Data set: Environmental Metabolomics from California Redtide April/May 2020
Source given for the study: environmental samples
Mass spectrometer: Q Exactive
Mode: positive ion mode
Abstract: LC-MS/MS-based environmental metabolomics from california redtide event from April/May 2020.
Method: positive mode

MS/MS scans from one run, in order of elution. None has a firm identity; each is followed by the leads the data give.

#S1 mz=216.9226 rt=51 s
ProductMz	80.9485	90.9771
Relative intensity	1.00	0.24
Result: Reads as inorganic or metal-containing ion. (p = 0.65)

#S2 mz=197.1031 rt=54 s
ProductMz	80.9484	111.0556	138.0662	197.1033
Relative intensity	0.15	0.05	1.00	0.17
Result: Ion C8H13N4O2+, likely [M+H]+ of C8H12N4O2; structure open. (p = 0.76).
Peaks: 197.1033 precursor; 138.0662 C6H8N3O+ (loss of C2H5NO); 111.0556 C5H7N2O+ (loss of C3H6N2O)

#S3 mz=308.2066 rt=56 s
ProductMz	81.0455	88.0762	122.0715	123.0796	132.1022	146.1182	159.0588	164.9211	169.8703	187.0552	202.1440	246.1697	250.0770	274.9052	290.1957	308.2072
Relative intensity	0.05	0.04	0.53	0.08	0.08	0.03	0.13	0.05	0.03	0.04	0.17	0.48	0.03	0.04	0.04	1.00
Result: Ion formula probably C14H30NO6+.

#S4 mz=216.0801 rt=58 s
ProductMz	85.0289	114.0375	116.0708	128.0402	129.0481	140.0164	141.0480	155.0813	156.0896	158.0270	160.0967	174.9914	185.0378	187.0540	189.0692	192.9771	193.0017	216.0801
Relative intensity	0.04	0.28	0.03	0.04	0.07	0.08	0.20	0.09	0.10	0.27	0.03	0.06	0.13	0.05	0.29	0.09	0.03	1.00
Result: Ion formula probably C8H14N3O2S+. The call may need more than this one scan. (p = 0.79).
Peaks: 216.0801 precursor; 189.0692 C7H13N2O2S+ (loss of HCN); 187.0540 C7H11N2O2S+ (loss of CH3N); 185.0378 C7H9N2O2S+ (loss of CH5N); 158.0270 C6H8NO2S+ (loss of C2H6N2); 155.0813 C7H11N2O2+ (loss of CH3NS); 141.0480 C6H9N2S+ (loss of C2H5NO2); 140.0164 C6H6NOS+ (loss of C2H8N2O); 129.0481 C5H9N2S+ (loss of C3H5NO2); 116.0708 C5H10NO2+; 114.0375 C5H8NS+; 85.0289 C4H5O2+
Ranked candidates for C8H13N3O2S [M+H]+: Ovothiol B, CNC(Cc1c(S)ncn1C)C(=O)O: 0.47; none of these: 0.53

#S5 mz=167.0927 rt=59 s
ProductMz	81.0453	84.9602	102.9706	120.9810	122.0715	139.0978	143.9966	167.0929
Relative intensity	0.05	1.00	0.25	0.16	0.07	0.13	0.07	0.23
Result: Ion formula probably C7H11N4O+. Some main peaks are unassigned, so the spectrum may be mixed.

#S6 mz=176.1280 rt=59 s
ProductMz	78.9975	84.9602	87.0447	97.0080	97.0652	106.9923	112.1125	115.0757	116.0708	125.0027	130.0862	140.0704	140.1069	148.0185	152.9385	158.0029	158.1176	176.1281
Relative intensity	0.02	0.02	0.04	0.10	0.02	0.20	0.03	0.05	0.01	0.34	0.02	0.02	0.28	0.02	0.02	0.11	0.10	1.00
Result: Ion C8H18NO3+, likely [M+H]+ of C8H17NO3; structure open.

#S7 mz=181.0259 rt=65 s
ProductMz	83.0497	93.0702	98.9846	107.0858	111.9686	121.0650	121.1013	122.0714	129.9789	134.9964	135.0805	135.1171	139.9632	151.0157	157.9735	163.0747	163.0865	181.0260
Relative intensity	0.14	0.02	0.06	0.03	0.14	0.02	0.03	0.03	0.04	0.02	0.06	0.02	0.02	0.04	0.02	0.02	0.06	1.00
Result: Ion formula probably C5H10O5P+. The call may need more than this one scan.

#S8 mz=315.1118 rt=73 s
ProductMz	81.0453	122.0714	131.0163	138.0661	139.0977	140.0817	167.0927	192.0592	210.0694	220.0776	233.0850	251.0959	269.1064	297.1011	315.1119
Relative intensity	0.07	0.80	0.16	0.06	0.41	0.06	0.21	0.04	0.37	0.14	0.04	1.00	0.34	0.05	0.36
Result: Ion formula probably C12H19N4O4S+. (p = 0.64).
Peaks: 315.1119 precursor; 269.1064 C11H17N4O2S+ (loss of CH2O2); 251.0959 C11H15N4OS+ (loss of CH2O2 + H2O); 233.0850 C10H17O4S+ (loss of C2H2N4); 210.0694 C9H12N3OS+; 192.0592 C9H10N3S+; 167.0927 C7H11N4O+; 140.0817 C6H10N3O+; 139.0977 C6H11N4+; 138.0661 C6H8N3O+; 131.0163 C5H7O2S+; 122.0714 C6H8N3+; 81.0453 C4H5N2+
Ranked candidates for C12H18N4O4S [M+H]+: CC(=C(CCO)S(=O)O)N(C=O)Cc1cnc(C)nc1N: 0.12; none of these: 0.88

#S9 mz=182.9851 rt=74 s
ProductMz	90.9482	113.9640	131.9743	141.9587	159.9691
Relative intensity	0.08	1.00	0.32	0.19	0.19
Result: Reads as inorganic or metal-containing ion. (p = 0.80)

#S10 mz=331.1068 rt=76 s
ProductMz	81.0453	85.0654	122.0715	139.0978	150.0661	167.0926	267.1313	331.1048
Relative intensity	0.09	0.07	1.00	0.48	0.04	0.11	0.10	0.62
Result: Formula candidates: C15H16ClN6O+ (66% of fragment height); C12H19N4O5S+ (68% of fragment height). Small ions: 167.0926 C7H11N4O+, 139.0978 C6H11N4+, 122.0715 C6H8N3+, 85.0654 C5H9O+, 81.0453 C4H5N2+.

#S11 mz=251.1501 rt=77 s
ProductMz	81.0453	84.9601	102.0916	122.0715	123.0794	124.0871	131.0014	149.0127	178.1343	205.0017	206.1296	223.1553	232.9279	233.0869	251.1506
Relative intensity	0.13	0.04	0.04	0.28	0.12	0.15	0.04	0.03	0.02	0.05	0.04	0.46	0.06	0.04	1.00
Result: [M+H]+ of C12H18N4O2; a weak lead is CC(=CCCO)N(C=O)Cc1cnc(C)nc1N or something close to it. Class: Diazines. (p = 0.50).
Peaks: 251.1506 precursor; 223.1553 C11H19N4O+ (loss of CO); 206.1296 C11H16N3O+ (loss of CH3NO); 178.1343 C10H16N3+ (loss of C2H3NO2); 124.0871 C6H10N3+; 122.0715 C6H8N3+; 102.0916 C5H12NO+; 81.0453 C4H5N2+

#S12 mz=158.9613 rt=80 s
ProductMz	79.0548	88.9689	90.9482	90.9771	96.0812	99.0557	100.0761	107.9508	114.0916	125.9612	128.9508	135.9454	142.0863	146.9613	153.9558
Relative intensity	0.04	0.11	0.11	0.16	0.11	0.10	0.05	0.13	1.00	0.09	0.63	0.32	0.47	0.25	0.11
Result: Probably not a sample metabolite as such: iron adduct ion, FeC3H5NO3+. (p = 0.96)

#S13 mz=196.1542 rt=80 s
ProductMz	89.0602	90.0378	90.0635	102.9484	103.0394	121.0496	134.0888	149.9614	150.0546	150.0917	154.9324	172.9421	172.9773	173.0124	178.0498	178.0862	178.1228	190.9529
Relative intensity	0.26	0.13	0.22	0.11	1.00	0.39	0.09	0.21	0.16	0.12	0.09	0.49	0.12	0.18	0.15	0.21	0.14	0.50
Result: Ion formula probably C8H22NO4+. The call may need more than this one scan.

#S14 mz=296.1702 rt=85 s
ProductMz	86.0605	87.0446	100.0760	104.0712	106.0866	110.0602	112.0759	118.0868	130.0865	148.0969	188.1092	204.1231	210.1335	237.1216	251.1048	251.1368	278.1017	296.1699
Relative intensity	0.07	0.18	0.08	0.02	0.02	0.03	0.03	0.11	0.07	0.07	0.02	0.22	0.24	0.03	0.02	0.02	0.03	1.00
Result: Ion C12H26NO7+, likely [M+H]+ of C12H25NO7; structure open. (p = 0.73).
Peaks: 296.1699 precursor; 210.1335 C8H20NO5+ (loss of C4H6O2); 204.1231 C9H18NO4+ (loss of C3H8O3); 148.0969 C6H14NO3+; 130.0865 C6H12NO2+; 118.0868 C5H12NO2+; 112.0759 C6H10NO+; 110.0602 C6H8NO+; 106.0866 C4H12NO2+; 104.0712 C4H10NO2+; 100.0760 C5H10NO+; 87.0446 C4H7O2+; 86.0605 C4H8NO+

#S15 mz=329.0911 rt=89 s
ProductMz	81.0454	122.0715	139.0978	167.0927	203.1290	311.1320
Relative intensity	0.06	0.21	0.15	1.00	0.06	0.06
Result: Formula candidates: C12H17N4O5S+ (63% of fragment height); C15H14ClN6O+ (56% of fragment height). Top candidate: [M+H]+ of C12H16N4O5S. If C12H17N4O5S+: fragment formulas: 203.1290 C11H15N4+, 139.0978 C6H11N4+, 122.0715 C6H8N3+, 81.0454 C4H5N2+.

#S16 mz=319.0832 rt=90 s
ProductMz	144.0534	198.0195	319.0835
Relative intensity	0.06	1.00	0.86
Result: Ion formula probably C12H16N4NaO3S+. Another ion of the same compound would help confirm this. (p = 0.71).
Peaks: 319.0835 precursor; 198.0195 C6H9NNaO3S+; 144.0534 C6H7N3Na+

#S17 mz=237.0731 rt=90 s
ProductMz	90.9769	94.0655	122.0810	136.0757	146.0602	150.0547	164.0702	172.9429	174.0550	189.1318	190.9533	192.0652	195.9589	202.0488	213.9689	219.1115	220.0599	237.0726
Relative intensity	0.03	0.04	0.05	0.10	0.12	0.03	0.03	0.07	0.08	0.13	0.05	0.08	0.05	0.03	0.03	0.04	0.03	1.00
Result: The ion is C10H14NaO5+. Another ion of the same compound would help confirm this.

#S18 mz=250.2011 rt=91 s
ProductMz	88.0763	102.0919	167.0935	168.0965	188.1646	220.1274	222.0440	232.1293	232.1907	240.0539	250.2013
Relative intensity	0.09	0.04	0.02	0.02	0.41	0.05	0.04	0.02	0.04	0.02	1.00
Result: Ion formula probably C12H28NO4+. (p = 0.67).
Peaks: 250.2013 precursor; 232.1907 C12H26NO3+ (loss of H2O); 188.1646 C10H22NO2+ (loss of C2H6O2); 102.0919 C5H12NO+; 88.0763 C4H10NO+

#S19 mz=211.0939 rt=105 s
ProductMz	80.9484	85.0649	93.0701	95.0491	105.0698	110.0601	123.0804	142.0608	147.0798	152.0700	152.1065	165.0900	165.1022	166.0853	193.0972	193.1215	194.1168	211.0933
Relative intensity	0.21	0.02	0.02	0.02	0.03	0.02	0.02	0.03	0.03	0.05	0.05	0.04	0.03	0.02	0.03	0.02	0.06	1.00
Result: Ion formula probably C9H16NaO4+. Another ion of the same compound would help confirm this.

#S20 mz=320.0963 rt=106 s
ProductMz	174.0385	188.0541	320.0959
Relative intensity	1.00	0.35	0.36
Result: Ion formula probably C11H15N5NaO5+. (p = 0.64).
Peaks: 320.0959 precursor; 188.0541 C6H7N5NaO+; 174.0385 C5H5N5NaO+
Ranked candidates for C11H15N5O5 [M+Na]+: 2-O-Methylguanosine, COC1C(O)C(CO)OC1n1cnc2c(=O)[nH]c(N)nc21: 0.18; CC1(O)C(O)C(CO)OC1n1cnc2c(=O)[nH]c(N)nc21: 0.05; none of these: 0.77

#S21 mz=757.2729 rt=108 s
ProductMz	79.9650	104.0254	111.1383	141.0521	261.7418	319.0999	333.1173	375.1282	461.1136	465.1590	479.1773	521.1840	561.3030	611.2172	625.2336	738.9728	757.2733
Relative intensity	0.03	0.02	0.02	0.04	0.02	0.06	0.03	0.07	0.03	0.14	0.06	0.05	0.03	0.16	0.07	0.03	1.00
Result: Ion formula probably C29H50NaO21+. Class: Organooxygen compounds. (p = 0.61).
Peaks: 757.2733 precursor; 625.2336 C24H42NaO17+; 611.2172 C23H40NaO17+; 521.1840 C20H34NaO14+; 479.1773 C20H31O13+; 465.1590 C17H30NaO13+; 333.1173 C12H22NaO9+; 319.0999 C11H20NaO9+; 141.0521 C5H10NaO3+; 104.0254 C7H4O+•

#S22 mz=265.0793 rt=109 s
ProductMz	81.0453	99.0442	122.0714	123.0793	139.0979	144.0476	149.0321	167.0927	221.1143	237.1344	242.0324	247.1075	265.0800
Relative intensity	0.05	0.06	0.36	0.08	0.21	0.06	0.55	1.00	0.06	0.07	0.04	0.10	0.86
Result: Ion formula probably C10H14N2NaO5+. The call may need more than this one scan. (p = 0.83).
Peaks: 265.0800 precursor; 149.0321 C5H6N2NaO2+; 99.0442 C5H7O2+; 81.0453 C4H5N2+
Ranked candidates for C10H14N2O5 [M+Na]+: Thymidine, Cc1cn(C2CC(O)C(CO)O2)c(=O)[nH]c1=O: 0.49; Cc1cn(C2OCC(O)C2CO)c(=O)nc1O: 0.03; none of these: 0.48

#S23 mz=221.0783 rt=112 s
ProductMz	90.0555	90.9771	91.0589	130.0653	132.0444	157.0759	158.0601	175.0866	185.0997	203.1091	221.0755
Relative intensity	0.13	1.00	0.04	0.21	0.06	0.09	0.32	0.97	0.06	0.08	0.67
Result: Small ions: 157.0759 C10H9N2+, 130.0653 C9H8N+, 90.0555 C3H8NO2+.

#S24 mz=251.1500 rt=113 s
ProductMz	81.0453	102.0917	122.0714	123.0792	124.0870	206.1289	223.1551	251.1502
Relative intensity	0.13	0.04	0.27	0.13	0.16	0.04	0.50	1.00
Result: Ion C12H19N4O2+, likely [M+H]+ of C12H18N4O2; structure open. Class: Diazines. (p = 0.74).
Peaks: 251.1502 precursor; 223.1551 C11H19N4O+ (loss of CO); 206.1289 C11H16N3O+ (loss of CH3NO); 124.0870 C6H10N3+; 122.0714 C6H8N3+; 102.0917 C5H12NO+; 81.0453 C4H5N2+
Ranked candidates for C12H18N4O2 [M+H]+: CC(=CCCO)N(C=O)Cc1cnc(C)nc1N: 0.19; CCC(=O)C(C)N(C=O)Cc1cnc(C)nc1N (in silico): 0.09; none of these: 0.72

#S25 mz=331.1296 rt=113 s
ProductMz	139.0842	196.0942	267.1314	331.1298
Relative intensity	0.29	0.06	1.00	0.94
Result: Ion C12H24N2NaO5S+, likely [M+Na]+ of C12H24N2O5S; structure open. (p = 0.87).
Peaks: 331.1298 precursor; 267.1314 C11H20N2NaO4+ (loss of CH4OS); 196.0942 C8H15NNaO3+; 139.0842 C5H12N2NaO+
Ranked candidates for C12H24N2O5S [M+Na]+: C[S+]([O-])CCNC(=O)CCNC(=O)C(O)C(C)(C)CO (in silico): 0.14; none of these: 0.86
